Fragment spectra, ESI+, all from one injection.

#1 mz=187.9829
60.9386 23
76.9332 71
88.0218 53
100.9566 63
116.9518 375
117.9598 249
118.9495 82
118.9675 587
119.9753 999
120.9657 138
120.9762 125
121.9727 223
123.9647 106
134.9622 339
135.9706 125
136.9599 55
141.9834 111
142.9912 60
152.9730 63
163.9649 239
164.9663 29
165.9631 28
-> Likely inorganic or metal-containing ion. Estimated probability 0.80. tR 9.1 min.

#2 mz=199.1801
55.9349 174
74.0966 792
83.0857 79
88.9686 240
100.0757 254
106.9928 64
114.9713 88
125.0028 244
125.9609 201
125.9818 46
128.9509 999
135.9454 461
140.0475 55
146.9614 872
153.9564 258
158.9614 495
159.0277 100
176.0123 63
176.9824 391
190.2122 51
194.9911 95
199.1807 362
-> Ion C11H23N2O+, likely [M+H]+ of C11H22N2O; structure open. Much of the strong signal is not assigned to this ion. tR 0.3 min.

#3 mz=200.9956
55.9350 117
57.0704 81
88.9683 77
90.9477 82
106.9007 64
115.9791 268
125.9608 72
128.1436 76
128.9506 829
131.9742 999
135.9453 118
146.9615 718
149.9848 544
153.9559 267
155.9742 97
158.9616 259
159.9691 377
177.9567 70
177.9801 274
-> Likely inorganic or metal-containing ion. Estimated probability 0.80. tR 5.2 min.

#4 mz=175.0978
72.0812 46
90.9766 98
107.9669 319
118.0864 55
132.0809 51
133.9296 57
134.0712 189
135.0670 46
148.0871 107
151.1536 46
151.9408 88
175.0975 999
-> Tentative composition C9H11N4+. This ion alone may not settle the call. tR 9.0 min.

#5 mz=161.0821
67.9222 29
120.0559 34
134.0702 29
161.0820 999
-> Ion formula C8H9N4+; adduct and structure open. tR 9.5 min.

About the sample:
This injection: a blank or control run
